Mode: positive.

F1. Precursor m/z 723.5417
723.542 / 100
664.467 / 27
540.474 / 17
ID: A weak lead: SM 34:2;O2, C39H77N2O6P, [M+Na]+. Confidence 0.55. Elutes at 331 s.
Peaks: 723.542: C39H77N2NaO6P+ precursor; 664.467: C36H68NNaO6P+ (loss of C3H9N)

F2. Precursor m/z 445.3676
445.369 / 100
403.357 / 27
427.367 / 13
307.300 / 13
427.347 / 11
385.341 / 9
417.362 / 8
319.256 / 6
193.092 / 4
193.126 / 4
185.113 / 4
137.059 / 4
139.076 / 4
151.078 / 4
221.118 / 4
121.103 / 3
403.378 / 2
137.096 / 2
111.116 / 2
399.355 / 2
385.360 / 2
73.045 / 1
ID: The ion is C29H49O3+. A better scan would help confirm this. Elutes at 390 s.

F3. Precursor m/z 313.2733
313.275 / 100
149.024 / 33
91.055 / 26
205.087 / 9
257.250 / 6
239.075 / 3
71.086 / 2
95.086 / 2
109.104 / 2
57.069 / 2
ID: The ion is C19H37O3+. Elutes at 460 s.

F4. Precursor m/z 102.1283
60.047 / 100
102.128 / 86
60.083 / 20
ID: Ion formula probably C6H16N+. Elutes at 483 s.

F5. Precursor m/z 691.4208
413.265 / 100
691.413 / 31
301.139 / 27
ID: Ion formula probably C40H60NaO8+. Confidence 0.55. Elutes at 492 s.
Peaks: 691.413: C40H60NaO8+ precursor; 413.265: C24H38NaO4+; 301.139: C16H22NaO4+

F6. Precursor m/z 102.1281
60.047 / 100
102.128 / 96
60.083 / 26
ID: Ion formula probably C6H16N+. Elutes at 493 s.

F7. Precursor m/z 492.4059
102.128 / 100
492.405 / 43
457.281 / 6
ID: Ion formula probably C30H54NO4+. Confidence 0.81. Elutes at 498 s.

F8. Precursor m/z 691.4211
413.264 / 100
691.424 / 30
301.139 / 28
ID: Ion formula probably C40H60NaO8+. A better scan would help confirm this. Confidence 0.72. Elutes at 504 s.
Peaks: 691.424: C40H60NaO8+ precursor; 413.264: C24H38NaO4+; 301.139: C16H22NaO4+

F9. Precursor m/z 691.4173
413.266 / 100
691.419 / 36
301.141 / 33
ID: Ion formula probably C40H60NaO8+. A better scan would help confirm this. Confidence 0.84. Elutes at 517 s.
Peaks: 691.419: C40H60NaO8+ precursor; 301.141: C16H22NaO4+

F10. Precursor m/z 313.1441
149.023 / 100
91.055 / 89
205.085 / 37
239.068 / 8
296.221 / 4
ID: Likely Benzyl butyl phthalate, CCCCOC(=O)c1ccccc1C(=O)OCc1ccccc1 or a close isomer (C19H20O4, [M+H]+). Likely class: Benzene and substituted derivatives. Confidence 0.81. Elutes at 534 s.
Candidates for C19H20O4 [M+H]+, with the chance of each: Benzyl butyl phthalate, CCCCOC(=O)c1ccccc1C(=O)OCc1ccccc1: 45%; none of these: 55%
Peaks: 205.085: C12H13O3+ (loss of C7H8O); 149.023: C8H5O3+ (loss of C11H16O); 91.055: C7H7+

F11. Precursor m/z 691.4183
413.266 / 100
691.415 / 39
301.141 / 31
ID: Ion formula probably C40H60NaO8+. Confidence 0.90. Elutes at 536 s.
Peaks: 691.415: C40H60NaO8+ precursor; 301.141: C16H22NaO4+

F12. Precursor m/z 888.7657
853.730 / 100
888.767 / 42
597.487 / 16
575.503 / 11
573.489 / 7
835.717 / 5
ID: C55H102NO7+; most likely C55H98O7 as [M+NH4]+. No structure assigned. Likely class: Glycerolipids. Confidence 0.99. Elutes at 545 s.
Peaks: 888.767: C55H102NO7+ precursor; 853.730: C55H97O6+ (loss of H2O + NH3); 835.717: C55H95O5+ (loss of 2 H2O + NH3); 575.503: C37H67O4+; 573.489: C37H65O4+

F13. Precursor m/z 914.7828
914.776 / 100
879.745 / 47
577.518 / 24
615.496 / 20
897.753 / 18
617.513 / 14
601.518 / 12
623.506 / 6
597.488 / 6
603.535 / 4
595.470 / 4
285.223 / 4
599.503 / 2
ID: Ion formula probably C57H104NO7+. Elutes at 566 s.
Peaks: 914.776: C57H104NO7+ precursor; 897.753: C57H101O7+ (loss of NH3); 879.745: C57H99O6+ (loss of H2O + NH3); 617.513: C39H69O5+; 615.496: C39H67O5+; 603.535: C39H71O4+; 601.518: C39H69O4+; 599.503: C39H67O4+; 597.488: C39H65O4+; 577.518: C37H69O4+; 285.223: C20H29O+

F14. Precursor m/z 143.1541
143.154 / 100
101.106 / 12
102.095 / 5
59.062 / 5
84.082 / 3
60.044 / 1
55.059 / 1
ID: Ion formula probably C8H19N2+. The call may need more than this one scan. Elutes at 665 s.

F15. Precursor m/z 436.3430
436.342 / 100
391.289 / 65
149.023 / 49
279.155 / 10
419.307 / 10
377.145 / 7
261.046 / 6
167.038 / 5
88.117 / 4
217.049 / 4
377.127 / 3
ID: The ion is C26H46NO4+. A better scan would help confirm this. Elutes at 671 s.

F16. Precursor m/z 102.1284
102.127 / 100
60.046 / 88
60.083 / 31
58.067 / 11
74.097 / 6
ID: Ion formula probably C6H16N+. Some main peaks are unassigned, so the spectrum may be mixed. Elutes at 680 s.

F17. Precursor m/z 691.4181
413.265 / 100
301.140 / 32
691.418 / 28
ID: Ion formula probably C40H60NaO8+. Confidence 0.68. Elutes at 696 s.
Peaks: 691.418: C40H60NaO8+ precursor; 413.265: C24H38NaO4+; 301.140: C16H22NaO4+

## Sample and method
Run type: pooled QC
Method: positive mode QTOF
Title: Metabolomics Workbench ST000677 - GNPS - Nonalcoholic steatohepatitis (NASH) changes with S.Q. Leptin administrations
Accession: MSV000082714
